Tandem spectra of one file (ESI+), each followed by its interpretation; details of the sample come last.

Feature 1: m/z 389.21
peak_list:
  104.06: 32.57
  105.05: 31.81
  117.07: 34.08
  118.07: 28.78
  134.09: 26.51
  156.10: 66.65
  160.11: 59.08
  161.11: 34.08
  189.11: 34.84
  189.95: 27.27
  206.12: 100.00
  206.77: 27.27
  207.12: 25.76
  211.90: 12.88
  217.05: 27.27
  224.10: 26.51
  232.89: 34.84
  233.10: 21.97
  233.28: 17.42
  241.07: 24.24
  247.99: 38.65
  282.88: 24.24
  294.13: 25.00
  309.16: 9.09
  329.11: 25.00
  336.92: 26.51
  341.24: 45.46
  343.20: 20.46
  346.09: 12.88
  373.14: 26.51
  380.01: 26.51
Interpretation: C21H29N2O5+; most likely C21H28N2O5 as [M+H]+. No structure assigned. Observed at 3.5 min.

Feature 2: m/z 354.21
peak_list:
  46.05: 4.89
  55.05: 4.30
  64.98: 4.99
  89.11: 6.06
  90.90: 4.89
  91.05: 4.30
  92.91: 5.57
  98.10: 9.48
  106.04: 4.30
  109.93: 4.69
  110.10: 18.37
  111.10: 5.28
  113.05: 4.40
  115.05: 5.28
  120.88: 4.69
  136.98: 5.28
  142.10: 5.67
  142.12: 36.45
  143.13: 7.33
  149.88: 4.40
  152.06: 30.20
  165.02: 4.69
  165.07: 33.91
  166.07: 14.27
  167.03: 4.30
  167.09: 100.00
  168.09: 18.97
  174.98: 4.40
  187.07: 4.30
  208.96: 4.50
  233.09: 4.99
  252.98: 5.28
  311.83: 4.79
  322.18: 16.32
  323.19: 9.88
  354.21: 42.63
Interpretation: Best ion formula, uncertain: C22H28NO3+. (p = 0.55). Observed at 3.8 min.

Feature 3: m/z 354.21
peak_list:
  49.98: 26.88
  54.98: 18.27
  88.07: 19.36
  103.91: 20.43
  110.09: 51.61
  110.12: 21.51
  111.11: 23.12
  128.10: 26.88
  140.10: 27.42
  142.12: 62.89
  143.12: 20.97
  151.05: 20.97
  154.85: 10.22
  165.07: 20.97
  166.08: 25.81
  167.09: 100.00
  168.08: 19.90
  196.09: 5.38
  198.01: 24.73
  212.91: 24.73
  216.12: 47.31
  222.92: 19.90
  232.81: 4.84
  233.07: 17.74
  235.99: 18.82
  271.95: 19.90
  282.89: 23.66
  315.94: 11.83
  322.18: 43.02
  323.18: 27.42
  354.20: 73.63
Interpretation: Ion formula C22H28NO3+; adduct and structure open. This scan alone may not settle the call. Observed at 3.4 min.

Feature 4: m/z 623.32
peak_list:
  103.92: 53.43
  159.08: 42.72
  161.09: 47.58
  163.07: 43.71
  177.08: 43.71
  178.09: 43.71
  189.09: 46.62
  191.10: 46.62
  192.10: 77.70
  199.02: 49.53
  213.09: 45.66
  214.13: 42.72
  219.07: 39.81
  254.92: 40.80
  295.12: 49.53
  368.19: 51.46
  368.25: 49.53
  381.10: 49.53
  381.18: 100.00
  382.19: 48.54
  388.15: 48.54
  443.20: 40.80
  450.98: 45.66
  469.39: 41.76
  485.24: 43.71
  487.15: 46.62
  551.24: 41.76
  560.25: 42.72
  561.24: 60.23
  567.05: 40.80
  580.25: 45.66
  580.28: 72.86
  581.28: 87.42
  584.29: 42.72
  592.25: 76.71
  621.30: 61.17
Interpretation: [M+H]+ of C38H42N2O6; a weak lead is Tetrandrine, COc1ccc2cc1Oc1ccc(cc1)CC1c3cc(c(OC)cc3CCN1C)Oc1c(OC)c(OC)cc3c1C(C2)N(C)CC3 or something close to it. (p = 0.56). Observed at 3.5 min.
Structure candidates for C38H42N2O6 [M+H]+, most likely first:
  Tetrandrine, COc1ccc2cc1Oc1ccc(cc1)CC1c3cc(c(OC)cc3CCN1C)Oc1c(OC)c(OC)cc3c1C(C2)N(C)CC3 0.22
  other 0.78

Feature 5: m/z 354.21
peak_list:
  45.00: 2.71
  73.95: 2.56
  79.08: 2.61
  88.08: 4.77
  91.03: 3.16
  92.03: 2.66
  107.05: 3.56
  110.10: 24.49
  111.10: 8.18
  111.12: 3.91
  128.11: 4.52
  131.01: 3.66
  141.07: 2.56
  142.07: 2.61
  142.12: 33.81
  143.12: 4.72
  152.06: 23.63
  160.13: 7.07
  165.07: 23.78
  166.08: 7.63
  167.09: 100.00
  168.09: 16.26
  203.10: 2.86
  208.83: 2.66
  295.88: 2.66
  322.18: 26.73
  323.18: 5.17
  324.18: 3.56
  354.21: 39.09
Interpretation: Best ion formula, uncertain: C22H28NO3+. This scan alone may not settle the call. (p = 0.76). Observed at 3.9 min.

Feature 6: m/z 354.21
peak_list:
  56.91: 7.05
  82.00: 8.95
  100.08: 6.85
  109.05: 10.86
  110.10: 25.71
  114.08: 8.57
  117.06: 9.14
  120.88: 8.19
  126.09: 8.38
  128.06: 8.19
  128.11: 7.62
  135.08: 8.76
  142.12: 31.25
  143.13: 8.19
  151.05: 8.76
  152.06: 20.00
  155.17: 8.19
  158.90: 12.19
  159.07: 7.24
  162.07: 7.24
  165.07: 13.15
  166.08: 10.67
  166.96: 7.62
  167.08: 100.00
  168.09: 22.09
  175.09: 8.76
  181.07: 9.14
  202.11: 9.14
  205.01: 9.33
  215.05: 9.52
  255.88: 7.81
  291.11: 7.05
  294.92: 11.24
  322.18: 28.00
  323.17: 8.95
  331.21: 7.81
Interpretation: Best ion formula, uncertain: C22H28NO3+. Likely class: Benzene and substituted derivatives. (p = 0.66). Observed at 3.6 min.

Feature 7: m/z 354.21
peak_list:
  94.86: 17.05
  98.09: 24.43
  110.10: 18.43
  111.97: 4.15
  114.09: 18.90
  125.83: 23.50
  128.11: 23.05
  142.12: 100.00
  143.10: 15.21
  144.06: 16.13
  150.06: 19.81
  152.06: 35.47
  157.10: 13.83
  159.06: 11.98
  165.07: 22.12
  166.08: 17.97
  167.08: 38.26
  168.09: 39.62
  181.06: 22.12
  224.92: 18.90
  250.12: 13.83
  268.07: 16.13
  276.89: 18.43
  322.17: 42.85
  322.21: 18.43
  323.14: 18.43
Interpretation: Best ion formula, uncertain: C22H28NO3+. This scan alone may not settle the call. Observed at 3.4 min.

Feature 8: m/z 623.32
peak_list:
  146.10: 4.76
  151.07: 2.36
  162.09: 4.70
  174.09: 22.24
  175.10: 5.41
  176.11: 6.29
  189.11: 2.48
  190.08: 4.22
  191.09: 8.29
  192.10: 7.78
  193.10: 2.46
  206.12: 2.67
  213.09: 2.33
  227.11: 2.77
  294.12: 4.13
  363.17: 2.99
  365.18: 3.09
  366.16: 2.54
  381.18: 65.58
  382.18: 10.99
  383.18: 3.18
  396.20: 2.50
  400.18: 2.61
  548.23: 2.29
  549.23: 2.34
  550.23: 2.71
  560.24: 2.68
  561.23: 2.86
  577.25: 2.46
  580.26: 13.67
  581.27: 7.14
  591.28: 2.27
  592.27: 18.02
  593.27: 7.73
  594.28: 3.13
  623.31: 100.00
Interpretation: [M+H]+ of C38H42N2O6; probably Tetrandrine, COc1ccc2cc1Oc1ccc(cc1)CC1c3cc(c(OC)cc3CCN1C)Oc1c(OC)c(OC)cc3c1C(C2)N(C)CC3 or a near isomer. (p = 0.76). Observed at 3.5 min.
Structure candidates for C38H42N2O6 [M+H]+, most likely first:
  Tetrandrine, COc1ccc2cc1Oc1ccc(cc1)CC1c3cc(c(OC)cc3CCN1C)Oc1c(OC)c(OC)cc3c1C(C2)N(C)CC3 0.48
  other 0.52

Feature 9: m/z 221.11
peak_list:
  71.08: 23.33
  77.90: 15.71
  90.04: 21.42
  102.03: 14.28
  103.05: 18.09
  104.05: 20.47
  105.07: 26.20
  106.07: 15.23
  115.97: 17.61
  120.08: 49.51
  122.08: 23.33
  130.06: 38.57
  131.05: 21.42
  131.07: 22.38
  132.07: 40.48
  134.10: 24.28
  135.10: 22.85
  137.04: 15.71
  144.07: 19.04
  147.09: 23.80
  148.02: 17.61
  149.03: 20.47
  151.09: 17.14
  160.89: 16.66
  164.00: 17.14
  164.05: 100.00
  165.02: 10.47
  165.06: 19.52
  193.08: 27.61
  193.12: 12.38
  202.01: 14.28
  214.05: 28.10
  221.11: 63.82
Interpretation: Tentatively Xylazine, Cc1cccc(C)c1NC1=NCCCS1 (C12H16N2S, [M+H]+). Likely class: Benzene and substituted derivatives. (p = 0.56). Observed at 3.1 min.
Structure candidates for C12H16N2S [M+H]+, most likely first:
  Xylazine, Cc1cccc(C)c1NC1=NCCCS1 0.56
  other 0.44

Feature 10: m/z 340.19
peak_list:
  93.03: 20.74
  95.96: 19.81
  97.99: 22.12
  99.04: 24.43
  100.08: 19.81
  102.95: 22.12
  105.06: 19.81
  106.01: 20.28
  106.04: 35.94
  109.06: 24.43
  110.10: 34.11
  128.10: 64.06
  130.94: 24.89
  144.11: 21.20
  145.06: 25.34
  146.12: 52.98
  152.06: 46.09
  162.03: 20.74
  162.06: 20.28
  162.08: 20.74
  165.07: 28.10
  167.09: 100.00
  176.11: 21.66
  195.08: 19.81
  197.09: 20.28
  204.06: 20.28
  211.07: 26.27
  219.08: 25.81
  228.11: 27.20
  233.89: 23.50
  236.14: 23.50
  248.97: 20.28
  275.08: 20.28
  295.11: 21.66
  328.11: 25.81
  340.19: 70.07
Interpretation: Best ion formula, uncertain: C21H26NO3+. This scan alone may not settle the call. Observed at 3.8 min.

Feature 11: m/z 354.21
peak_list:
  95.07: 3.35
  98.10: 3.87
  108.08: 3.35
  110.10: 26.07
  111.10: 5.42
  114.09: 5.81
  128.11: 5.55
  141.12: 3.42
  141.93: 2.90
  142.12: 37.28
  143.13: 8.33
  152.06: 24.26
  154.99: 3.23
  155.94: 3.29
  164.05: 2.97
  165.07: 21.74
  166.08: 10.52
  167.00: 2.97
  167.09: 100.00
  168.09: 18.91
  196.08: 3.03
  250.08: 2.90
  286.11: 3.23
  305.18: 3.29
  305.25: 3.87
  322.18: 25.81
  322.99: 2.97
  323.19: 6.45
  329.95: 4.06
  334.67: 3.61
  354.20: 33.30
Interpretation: Best ion formula, uncertain: C22H28NO3+. This scan alone may not settle the call. (p = 0.74). Observed at 3.8 min.

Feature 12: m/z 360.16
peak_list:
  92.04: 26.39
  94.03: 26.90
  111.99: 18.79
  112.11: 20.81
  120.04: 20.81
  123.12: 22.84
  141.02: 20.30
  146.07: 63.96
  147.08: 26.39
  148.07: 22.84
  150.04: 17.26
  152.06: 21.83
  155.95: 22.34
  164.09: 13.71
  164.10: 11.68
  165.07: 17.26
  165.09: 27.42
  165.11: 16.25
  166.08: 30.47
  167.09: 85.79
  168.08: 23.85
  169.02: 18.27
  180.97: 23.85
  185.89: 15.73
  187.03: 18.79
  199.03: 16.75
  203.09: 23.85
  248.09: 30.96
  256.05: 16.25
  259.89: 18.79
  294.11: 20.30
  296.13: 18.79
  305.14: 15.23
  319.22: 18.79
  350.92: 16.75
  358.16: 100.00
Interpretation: Best ion formula, uncertain: C21H23NNaO3+. Another ion of the same compound would help confirm this. Observed at 3.8 min.

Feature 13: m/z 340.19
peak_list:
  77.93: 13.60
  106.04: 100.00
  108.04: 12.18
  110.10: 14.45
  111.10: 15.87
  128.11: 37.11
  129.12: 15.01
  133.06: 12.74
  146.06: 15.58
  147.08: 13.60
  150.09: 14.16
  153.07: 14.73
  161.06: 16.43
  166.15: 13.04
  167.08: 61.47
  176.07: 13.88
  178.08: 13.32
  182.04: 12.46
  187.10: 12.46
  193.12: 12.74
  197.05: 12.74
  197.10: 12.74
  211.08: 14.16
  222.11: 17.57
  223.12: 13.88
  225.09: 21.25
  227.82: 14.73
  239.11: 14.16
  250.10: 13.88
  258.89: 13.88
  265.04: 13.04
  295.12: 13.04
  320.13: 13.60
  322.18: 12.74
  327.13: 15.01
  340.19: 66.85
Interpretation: Best ion formula, uncertain: C21H26NO3+. This scan alone may not settle the call. Observed at 3.8 min.

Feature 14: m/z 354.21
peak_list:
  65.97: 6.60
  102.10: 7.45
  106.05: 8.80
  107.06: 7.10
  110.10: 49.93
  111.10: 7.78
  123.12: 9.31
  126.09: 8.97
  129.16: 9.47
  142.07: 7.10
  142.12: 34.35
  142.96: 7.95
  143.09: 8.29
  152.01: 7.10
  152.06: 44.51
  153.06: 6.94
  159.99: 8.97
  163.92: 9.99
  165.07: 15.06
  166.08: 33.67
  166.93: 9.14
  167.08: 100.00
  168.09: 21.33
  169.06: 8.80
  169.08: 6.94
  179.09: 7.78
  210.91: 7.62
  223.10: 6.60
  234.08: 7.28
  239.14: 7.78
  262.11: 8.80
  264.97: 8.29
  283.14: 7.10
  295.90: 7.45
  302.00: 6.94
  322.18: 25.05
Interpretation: Best ion formula, uncertain: C22H28NO3+. (p = 0.80). Observed at 3.7 min.

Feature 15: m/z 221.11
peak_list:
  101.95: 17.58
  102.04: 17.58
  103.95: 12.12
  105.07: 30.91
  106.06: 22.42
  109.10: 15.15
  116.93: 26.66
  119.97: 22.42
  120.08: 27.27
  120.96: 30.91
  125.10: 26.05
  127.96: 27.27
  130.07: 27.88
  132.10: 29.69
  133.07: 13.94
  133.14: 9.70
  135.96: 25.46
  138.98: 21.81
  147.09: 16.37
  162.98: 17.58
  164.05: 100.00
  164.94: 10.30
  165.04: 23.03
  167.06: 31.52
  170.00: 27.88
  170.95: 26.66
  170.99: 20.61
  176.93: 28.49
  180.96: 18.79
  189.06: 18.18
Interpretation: Tentatively Xylazine, Cc1cccc(C)c1NC1=NCCCS1 (C12H16N2S, [M+H]+). Observed at 3.0 min.

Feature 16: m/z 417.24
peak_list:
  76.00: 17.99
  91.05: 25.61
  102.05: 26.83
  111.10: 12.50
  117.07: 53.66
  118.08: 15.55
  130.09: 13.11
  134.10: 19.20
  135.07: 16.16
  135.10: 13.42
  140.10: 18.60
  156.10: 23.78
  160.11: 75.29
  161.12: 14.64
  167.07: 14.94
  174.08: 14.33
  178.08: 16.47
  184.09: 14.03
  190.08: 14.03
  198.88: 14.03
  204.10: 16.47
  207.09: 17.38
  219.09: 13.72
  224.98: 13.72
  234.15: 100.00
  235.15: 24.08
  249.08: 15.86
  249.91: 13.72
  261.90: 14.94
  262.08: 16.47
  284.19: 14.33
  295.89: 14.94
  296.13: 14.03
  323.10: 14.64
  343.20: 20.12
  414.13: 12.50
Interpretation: [M+H]+ of C23H32N2O5; a weak lead is ramipril, CCOC(=O)C(CCc1ccccc1)NC(C)C(=O)N1C(C(=O)O)CC2CCCC21 or something close to it. Likely class: Carboxylic acids and derivatives. (p = 0.56). Observed at 3.9 min.
Structure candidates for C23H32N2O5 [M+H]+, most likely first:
  ramipril, CCOC(=O)C(CCc1ccccc1)NC(C)C(=O)N1C(C(=O)O)CC2CCCC21 0.56
  Zabicipril, CCOC(=O)C(CCc1ccccc1)NC(C)C(=O)N1C2CCC(CC2)C1C(=O)O 0.08
  other 0.36

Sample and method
Acquired on: maXis
Preparation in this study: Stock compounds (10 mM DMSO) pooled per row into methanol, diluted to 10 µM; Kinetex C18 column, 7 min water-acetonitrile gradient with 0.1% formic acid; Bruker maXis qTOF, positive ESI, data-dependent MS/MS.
Dose: 10 µM
Extract: methanol
Run type: standard
Project: NIH Pharmacologically Active Library
